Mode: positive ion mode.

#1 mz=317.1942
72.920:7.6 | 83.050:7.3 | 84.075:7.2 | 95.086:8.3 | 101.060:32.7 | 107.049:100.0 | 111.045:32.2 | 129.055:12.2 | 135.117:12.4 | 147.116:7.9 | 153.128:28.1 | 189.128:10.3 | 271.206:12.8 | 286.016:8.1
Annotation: Small ions: 153.128 C10H17O+, 147.116 C11H15+, 135.117 C10H15+, 129.055 C6H9O3+, 107.049 C7H7O+, 95.086 C7H11+. Observed at 8.7 min.

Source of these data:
The study covers: Bacteria, Fungi
MS platform: Q Exactive Plus
Material: building material coupon swab
Setting: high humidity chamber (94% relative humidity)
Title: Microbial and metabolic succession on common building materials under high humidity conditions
